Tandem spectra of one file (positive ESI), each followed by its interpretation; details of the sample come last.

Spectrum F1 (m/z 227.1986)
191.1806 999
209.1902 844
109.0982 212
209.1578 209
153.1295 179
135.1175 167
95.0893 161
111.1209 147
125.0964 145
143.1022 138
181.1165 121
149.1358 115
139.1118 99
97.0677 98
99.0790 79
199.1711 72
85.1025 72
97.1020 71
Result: [M+H]+ of C14H26O2; a weak lead is delta-Tetradecalactone, CCCCCCCCCC1CCCC(=O)O1 or something close to it. tR 19.0 min.
Peaks:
- 85.1025 = C6H13+
- 97.1020 = C7H13+
- 125.0964 = C8H13O+
- 139.1118 = C9H15O+
- 153.1295 = C10H17O+
- 191.1806 = C14H23+
- 199.1711 = C12H23O2+
- 209.1902 = C14H25O+
Possible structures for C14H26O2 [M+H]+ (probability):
- delta-Tetradecalactone, CCCCCCCCCC1CCCC(=O)O1 36%
- gamma-Tetradecalactone, CCCCCCCCCCC1CCC(=O)O1 7%
- 8-heptyloxocan-2-one, CCCCCCCC1CCCCCC(=O)O1 4%
- none of these 53%

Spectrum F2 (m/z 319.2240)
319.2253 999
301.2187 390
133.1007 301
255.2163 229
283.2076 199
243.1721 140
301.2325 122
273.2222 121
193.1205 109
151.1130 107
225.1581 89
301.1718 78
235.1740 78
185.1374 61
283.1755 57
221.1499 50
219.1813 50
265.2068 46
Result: Tentatively Steviol, C=C1CC23CCC4C(C)(C(=O)O)CCCC4(C)C2CCC1(O)C3 (C20H30O3, [M+H]+). tR 19.0 min.

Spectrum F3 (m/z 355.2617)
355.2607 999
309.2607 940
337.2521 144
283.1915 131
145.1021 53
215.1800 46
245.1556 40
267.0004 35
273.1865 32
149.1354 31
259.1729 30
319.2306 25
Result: Ion C24H35O2+, likely [M+H]+ of C24H34O2; structure open. A better scan would help confirm this. tR 19.0 min.
Peaks:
- 145.1021 = C11H13+
- 215.1800 = C16H23+
- 245.1556 = C16H21O2+
- 309.2607 = C23H33+
- 337.2521 = C24H33O+

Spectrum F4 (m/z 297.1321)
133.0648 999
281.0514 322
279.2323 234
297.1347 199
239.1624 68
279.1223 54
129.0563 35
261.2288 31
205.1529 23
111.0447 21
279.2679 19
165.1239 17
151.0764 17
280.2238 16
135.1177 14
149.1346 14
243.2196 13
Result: Ion formula probably C15H21O6+. May be an in-source fragment. tR 19.0 min.
Peaks:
- 133.0648 = C9H9O+
- 279.1223 = C15H19O5+
- 297.1347 = C15H21O6+ precursor

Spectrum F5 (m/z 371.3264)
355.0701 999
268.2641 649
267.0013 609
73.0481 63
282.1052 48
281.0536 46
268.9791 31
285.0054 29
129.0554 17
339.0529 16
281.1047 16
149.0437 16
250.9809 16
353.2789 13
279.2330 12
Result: Ion formula probably C21H43N2O3+. Much of the strong signal is not assigned to this ion. tR 19.0 min.

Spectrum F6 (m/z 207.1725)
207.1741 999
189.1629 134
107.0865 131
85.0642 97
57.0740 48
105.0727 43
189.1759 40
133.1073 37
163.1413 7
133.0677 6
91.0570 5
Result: Ion formula probably C14H23O+. A better scan would help confirm this. tR 19.0 min.
Peaks:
- 85.0642 = C5H9O+
- 107.0865 = C8H11+
- 189.1629 = C14H21+
- 207.1741 = C14H23O+ precursor

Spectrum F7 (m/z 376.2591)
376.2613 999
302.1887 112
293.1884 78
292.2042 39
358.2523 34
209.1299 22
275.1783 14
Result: [M+H]+ of C21H33N3O3, probably CC(C)(C)C(=O)Nc1cc(NC(=O)C(C)(C)C)cc(NC(=O)C(C)(C)C)c1. Class: Benzene and substituted derivatives. tR 19.1 min.
Peaks:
- 209.1299 = C11H17N2O2+
- 275.1783 = C16H23N2O2+
- 302.1887 = C17H24N3O2+
- 358.2523 = C21H32N3O2+
- 376.2613 = C21H34N3O3+ precursor
Possible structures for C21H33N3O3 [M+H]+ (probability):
- CC(C)(C)C(=O)Nc1cc(NC(=O)C(C)(C)C)cc(NC(=O)C(C)(C)C)c1 76%
- none of these 24%

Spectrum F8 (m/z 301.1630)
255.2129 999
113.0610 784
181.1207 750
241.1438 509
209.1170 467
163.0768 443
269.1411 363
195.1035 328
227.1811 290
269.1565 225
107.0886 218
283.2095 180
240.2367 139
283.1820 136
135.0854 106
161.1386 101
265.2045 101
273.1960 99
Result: Ion formula probably C15H25O6+. tR 19.1 min.

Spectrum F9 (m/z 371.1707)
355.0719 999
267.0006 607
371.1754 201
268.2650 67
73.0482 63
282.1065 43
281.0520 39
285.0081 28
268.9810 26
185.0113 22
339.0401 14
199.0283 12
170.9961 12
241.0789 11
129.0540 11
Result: Reads as siloxane background ion. tR 19.1 min.

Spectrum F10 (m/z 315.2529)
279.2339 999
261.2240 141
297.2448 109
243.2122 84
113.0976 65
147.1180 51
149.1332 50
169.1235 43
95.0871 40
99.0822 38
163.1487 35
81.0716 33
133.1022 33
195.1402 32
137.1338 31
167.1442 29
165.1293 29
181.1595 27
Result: Ion C18H35O4+, likely [M+H]+ of C18H34O4; structure open. tR 19.1 min.
Peaks:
- 113.0976 = C7H13O+
- 147.1180 = C11H15+
- 149.1332 = C11H17+
- 169.1235 = C10H17O2+
- 243.2122 = C18H27+
- 261.2240 = C18H29O+
- 279.2339 = C18H31O2+
- 297.2448 = C18H33O3+

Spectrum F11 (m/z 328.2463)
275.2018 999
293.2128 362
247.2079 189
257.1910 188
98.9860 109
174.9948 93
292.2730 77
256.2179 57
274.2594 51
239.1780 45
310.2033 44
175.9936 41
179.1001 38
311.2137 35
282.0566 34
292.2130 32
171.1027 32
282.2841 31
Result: Ion formula probably C18H34NO4+. tR 19.2 min.
Peaks:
- 239.1780 = C18H23+
- 247.2079 = C17H27O+
- 257.1910 = C18H25O+
- 275.2018 = C18H27O2+
- 293.2128 = C18H29O3+

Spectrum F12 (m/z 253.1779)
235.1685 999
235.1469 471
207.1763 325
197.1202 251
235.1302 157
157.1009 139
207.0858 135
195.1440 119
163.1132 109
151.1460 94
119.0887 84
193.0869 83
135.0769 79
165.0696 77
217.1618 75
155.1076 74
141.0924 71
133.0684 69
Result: Ion formula probably C15H25O3+. tR 19.2 min.
Peaks:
- 141.0924 = C8H13O2+
- 155.1076 = C9H15O2+
- 157.1009 = C12H13+
- 163.1132 = C11H15O+
- 197.1202 = C11H17O3+
- 207.1763 = C14H23O+
- 217.1618 = C15H21O+
- 235.1685 = C15H23O2+

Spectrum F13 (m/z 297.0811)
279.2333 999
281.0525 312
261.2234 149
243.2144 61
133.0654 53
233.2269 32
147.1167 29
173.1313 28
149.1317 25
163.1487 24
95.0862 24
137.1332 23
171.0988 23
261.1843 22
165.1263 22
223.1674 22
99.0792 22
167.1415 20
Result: Reads as siloxane background ion. A better scan would help confirm this. tR 19.2 min.

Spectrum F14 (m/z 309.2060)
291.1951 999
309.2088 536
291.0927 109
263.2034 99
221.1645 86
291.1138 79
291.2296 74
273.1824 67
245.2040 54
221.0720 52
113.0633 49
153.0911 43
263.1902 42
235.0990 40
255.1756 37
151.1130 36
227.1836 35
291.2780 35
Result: Ion C18H29O4+, likely [M+H]+ of C18H28O4; structure open. tR 19.2 min.
Peaks:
- 153.0911 = C9H13O2+
- 263.2034 = C17H27O2+
- 291.1951 = C18H27O3+
- 309.2088 = C18H29O4+ precursor
Possible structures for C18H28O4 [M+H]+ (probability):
- 2,4-dihydroxy-6-undecylbenzoic acid, CCCCCCCCCCCc1cc(O)cc(O)c1C(=O)O 15%
- none of these 85%

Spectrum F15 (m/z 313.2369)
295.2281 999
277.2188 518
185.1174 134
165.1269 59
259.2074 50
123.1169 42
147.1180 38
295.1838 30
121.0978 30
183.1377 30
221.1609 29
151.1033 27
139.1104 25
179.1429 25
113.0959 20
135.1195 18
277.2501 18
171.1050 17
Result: Ion formula probably C18H33O4+. A better scan would help confirm this. tR 19.2 min.
Peaks:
- 123.1169 = C9H15+
- 165.1269 = C11H17O+
- 185.1174 = C10H17O3+
- 259.2074 = C18H27O+
- 277.2188 = C18H29O2+
- 295.2281 = C18H31O3+

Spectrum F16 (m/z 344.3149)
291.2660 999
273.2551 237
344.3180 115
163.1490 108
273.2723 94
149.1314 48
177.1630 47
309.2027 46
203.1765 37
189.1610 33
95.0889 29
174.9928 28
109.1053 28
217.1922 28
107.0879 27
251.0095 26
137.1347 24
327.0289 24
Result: Ion C20H42NO3+, likely [M+NH4]+ of C20H38O3; structure open. tR 19.3 min.

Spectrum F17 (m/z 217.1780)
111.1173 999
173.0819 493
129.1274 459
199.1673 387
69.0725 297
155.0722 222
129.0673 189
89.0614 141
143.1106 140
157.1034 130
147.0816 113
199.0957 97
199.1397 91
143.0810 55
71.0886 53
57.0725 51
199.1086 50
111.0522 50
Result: Ion C12H25O3+, likely [M+H]+ of C12H24O3; structure open. tR 19.3 min.

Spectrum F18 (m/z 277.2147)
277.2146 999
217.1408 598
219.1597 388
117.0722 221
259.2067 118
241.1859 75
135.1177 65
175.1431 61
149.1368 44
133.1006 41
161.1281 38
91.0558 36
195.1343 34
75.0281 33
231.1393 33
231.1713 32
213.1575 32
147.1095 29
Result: The ion is C18H29O2+. This ion alone may not settle the call. tR 19.3 min.

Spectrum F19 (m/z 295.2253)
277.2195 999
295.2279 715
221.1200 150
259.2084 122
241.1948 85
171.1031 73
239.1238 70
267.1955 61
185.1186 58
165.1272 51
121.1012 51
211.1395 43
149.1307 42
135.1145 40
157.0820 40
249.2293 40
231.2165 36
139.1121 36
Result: Ion C18H31O3+, likely [M+H]+ of C18H30O3; structure open. tR 19.3 min.
Peaks:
- 121.1012 = C9H13+
- 165.1272 = C11H17O+
- 171.1031 = C9H15O3+
- 185.1186 = C10H17O3+
- 241.1948 = C18H25+
- 259.2084 = C18H27O+
- 267.1955 = C16H27O3+
- 277.2195 = C18H29O2+
- 295.2279 = C18H31O3+ precursor

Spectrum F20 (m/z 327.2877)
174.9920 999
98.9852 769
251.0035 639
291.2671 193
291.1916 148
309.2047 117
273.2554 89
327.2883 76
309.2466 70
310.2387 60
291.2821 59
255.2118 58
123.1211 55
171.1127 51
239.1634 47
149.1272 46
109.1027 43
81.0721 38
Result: The ion is C20H39O3+. This ion alone may not settle the call. Much of the strong signal is not assigned to this ion. tR 19.3 min.

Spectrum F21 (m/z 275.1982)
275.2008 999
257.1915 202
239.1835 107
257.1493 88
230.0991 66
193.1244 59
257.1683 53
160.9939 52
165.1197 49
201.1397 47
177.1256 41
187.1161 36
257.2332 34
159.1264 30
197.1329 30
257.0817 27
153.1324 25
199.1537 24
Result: Ion formula probably C18H27O2+. A better scan would help confirm this. tR 19.3 min.

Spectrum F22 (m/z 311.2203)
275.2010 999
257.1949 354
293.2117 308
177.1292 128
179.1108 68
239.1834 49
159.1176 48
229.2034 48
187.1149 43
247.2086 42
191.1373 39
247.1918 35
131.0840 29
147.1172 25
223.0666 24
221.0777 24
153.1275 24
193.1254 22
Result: Ion C18H31O4+, likely [M+H]+ of C18H30O4; structure open. tR 19.3 min.
Peaks:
- 159.1176 = C12H15+
- 177.1292 = C12H17O+
- 239.1834 = C18H23+
- 247.2086 = C17H27O+
- 275.2010 = C18H27O2+
- 293.2117 = C18H29O3+

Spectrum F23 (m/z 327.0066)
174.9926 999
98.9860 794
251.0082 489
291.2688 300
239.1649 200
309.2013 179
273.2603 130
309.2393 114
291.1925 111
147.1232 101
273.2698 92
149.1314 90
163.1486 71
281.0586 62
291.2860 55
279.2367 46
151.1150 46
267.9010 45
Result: [M+H]+ of C9H18Cl3O4P; a weak lead is Tris(1-chloro-2-propyl)phosphate, CC(CCl)OP(=O)(OC(C)CCl)OC(C)CCl or something close to it. Much of the strong signal is not assigned to this ion. tR 19.3 min.

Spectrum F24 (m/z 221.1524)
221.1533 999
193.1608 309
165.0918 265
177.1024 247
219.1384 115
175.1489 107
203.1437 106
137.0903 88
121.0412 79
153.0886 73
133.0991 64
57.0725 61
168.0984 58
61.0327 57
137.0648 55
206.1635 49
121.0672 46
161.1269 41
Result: Ion formula probably C14H21O2+. A better scan would help confirm this. tR 19.3 min.

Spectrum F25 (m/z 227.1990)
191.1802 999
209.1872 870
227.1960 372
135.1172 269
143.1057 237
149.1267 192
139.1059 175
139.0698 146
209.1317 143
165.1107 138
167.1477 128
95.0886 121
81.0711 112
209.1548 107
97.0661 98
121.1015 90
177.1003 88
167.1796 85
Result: Ion C14H27O2+, likely [M+H]+ of C14H26O2; structure open. tR 19.3 min.

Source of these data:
Instrument: TripleTOF 5600
Preparation in this study: Cell-free supernatant lyophilized, extracted with cold acetone, resuspended in water:acetonitrile 95:5. Phenyl-Hexyl nanoLC, TripleTOF 5600+ ESI positive, data-dependent acquisition.
Method: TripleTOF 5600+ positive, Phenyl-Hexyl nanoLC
Material: culture medium
Run type: medium control
Treatment: 1 M NaCl (optimal)
Dataset: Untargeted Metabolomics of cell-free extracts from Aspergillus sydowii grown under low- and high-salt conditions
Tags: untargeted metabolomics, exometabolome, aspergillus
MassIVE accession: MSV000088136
